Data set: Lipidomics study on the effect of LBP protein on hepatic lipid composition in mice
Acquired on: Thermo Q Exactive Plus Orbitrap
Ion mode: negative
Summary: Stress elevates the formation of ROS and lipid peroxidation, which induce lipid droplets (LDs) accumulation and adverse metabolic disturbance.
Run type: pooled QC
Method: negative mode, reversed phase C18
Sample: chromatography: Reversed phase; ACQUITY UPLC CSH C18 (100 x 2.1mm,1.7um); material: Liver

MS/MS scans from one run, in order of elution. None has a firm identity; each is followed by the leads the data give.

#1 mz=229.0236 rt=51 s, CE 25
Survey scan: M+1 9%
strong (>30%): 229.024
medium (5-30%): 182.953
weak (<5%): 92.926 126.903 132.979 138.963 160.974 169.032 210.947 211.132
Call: Likely inorganic or metal-containing ion.

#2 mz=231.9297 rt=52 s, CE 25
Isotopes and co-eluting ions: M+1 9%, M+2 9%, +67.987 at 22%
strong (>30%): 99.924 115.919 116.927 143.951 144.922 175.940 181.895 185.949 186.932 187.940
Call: Likely inorganic or metal-containing ion.

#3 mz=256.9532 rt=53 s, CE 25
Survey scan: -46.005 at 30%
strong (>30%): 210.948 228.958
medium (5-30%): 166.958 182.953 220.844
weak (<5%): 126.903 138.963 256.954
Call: Likely inorganic or metal-containing ion.

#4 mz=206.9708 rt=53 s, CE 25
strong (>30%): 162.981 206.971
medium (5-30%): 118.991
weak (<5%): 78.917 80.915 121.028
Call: Likely inorganic or metal-containing ion. A better scan would help confirm this.

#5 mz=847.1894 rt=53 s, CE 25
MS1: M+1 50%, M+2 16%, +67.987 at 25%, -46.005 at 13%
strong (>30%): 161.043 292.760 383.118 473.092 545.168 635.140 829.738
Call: Best ion formula, uncertain: C38H39O22-.

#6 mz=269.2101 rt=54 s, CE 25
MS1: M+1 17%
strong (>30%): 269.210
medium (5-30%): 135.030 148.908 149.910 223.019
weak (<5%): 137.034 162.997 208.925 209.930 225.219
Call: Best ion formula, uncertain: C16H29O3-. A better scan would help confirm this.

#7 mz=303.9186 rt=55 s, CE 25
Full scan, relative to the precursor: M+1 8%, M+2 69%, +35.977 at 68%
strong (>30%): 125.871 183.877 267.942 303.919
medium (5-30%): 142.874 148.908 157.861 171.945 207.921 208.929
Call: Likely inorganic or metal-containing ion.

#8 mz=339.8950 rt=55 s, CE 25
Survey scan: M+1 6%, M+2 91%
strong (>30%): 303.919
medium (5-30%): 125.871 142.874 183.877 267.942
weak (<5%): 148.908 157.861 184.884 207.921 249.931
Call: Likely inorganic or metal-containing ion.

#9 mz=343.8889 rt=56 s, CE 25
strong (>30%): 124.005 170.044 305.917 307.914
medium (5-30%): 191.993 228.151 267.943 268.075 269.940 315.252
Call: Likely inorganic or metal-containing ion. A better scan would help confirm this.

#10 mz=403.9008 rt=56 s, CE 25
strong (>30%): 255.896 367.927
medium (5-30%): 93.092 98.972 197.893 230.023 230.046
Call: Likely inorganic or metal-containing ion. The spectrum may be mixed.

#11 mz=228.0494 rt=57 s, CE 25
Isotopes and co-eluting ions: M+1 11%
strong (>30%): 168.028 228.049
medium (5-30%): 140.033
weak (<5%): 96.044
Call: Ion formula C9H10NO6-; adduct and structure open. A better scan would help confirm this.
Assigned peaks: 140.033 C6H6NO3- loss of C3H4O3; 168.028 C7H6NO4- loss of C2H4O2; 228.049 precursor

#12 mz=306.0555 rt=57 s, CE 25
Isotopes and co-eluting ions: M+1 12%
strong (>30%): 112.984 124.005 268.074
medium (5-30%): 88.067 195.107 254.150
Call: Likely inorganic or metal-containing ion. A better scan would help confirm this.

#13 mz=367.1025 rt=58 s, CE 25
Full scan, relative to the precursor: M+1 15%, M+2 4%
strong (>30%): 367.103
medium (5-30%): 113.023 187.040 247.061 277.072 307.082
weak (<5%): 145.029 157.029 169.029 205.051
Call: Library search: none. No formula scored well. Precursor loses C2H4O2 to 307.082, C6H10O5 to 205.051, C6H12O6 to 187.040.

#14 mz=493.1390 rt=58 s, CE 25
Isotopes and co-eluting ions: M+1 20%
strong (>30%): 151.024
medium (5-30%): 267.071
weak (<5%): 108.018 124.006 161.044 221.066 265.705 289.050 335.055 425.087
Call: Best ion formula, uncertain: C17H25N4O13-.

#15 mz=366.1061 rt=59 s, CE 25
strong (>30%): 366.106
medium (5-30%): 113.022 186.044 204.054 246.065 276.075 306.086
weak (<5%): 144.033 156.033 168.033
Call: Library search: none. No formula scored well. Precursor loses C2H4O2 to 306.086, C6H10O5 to 204.054, C6H12O6 to 186.044.

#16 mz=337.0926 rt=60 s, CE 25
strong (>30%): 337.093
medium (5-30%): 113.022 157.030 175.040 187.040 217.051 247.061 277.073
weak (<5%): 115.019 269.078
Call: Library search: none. No formula scored well. Precursor loses C6H10O5 to 175.040, C6H12O6 to 157.030.

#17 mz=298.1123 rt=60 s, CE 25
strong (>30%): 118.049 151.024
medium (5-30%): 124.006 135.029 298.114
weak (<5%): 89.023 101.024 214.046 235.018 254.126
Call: Ion formula C10H20NO9-; adduct and structure open. A better scan would help confirm this.
Structure candidates for C9H19NO7 [M+HCOO]-, most likely first: 14% CC(O)C(N)C(=O)OCC(O)C(O)C(O)CO (in silico); 86% none of these
Assigned peaks: 118.049 C4H8NO3-; 135.029 C4H7O5-; 151.024 C4H7O6-; 298.114 precursor

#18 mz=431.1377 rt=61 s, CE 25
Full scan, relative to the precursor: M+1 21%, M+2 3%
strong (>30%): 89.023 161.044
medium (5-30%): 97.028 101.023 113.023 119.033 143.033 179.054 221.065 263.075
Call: Best ion formula, uncertain: C15H27O14-.
Assigned peaks: 101.023 C4H5O3-; 113.023 C5H5O3-; 143.033 C6H7O4-; 161.044 C6H9O5-; 179.054 C6H11O6-; 221.065 C8H13O7-; 263.075 C10H15O8-

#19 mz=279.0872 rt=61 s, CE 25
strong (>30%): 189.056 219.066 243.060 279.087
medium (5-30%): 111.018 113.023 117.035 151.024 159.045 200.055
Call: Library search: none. No formula scored well. Precursor loses C2H4O2 to 219.066, C6H10O5 to 117.035.

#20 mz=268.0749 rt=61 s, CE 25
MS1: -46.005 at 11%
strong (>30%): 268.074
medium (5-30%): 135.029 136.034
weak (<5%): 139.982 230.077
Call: Ion formula C10H11N4O5-; adduct and structure open. What was isolated is the M+1 isotope of that ion.

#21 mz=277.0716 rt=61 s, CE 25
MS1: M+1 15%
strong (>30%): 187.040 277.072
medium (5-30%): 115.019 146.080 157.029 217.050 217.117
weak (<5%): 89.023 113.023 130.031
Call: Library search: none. No formula scored well. Precursor loses C2H4O2 to 217.050, C6H10O5 to 115.019.

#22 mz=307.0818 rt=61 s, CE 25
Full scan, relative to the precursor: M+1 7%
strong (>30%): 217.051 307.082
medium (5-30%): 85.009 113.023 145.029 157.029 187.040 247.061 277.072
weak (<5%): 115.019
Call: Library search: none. No formula scored well. Precursor loses CH2O to 277.072, C2H4O2 to 247.061, C6H10O5 to 145.029.

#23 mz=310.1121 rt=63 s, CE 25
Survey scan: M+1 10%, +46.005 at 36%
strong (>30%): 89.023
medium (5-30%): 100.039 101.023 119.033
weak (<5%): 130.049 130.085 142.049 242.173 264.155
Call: Best ion formula, uncertain: C11H20NO9-. Much of the strong signal is not assigned to this ion.

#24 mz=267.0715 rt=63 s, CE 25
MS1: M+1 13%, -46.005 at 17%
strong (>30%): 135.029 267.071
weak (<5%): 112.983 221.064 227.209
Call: Best ion formula, uncertain: C10H11N4O5-.

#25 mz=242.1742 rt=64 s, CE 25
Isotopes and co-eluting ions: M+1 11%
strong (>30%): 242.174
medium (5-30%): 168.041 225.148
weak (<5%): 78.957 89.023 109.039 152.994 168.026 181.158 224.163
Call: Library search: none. No formula scored well. Precursor loses NH3 to 225.148.

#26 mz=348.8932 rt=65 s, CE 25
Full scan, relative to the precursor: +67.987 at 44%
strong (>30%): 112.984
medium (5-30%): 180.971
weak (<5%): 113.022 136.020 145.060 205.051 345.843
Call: Likely salt cluster ion: C5H3O8F3NaK2-.

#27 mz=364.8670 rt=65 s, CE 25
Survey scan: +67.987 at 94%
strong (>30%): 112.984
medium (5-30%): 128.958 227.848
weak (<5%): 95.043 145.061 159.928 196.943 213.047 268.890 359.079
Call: Likely inorganic or metal-containing ion.

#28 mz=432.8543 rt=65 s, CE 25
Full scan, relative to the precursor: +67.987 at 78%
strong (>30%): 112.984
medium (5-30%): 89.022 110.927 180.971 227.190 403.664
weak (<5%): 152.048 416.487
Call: Likely inorganic or metal-containing ion.

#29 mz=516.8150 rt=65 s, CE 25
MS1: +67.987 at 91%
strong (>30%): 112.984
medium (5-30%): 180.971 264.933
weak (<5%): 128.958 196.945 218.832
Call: Likely inorganic or metal-containing ion.

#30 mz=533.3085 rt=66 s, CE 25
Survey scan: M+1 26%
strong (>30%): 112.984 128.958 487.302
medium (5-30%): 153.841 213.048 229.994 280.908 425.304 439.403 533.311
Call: Ion formula C30H45O8-; adduct and structure open. Much of the strong signal is not assigned to this ion.

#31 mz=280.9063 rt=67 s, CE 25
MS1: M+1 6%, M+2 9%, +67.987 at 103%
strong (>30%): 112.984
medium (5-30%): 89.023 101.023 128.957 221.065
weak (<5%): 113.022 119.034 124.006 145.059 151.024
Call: Likely inorganic or metal-containing ion. A better scan would help confirm this.

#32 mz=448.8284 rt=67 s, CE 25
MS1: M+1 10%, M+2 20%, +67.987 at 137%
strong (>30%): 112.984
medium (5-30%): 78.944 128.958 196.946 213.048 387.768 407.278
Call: Likely inorganic or metal-containing ion.

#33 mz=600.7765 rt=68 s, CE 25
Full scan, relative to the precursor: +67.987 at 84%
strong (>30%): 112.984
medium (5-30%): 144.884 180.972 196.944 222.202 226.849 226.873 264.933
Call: Likely inorganic or metal-containing ion.

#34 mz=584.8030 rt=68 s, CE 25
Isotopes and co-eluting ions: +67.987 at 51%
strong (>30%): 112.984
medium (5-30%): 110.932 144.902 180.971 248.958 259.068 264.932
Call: Likely inorganic or metal-containing ion.
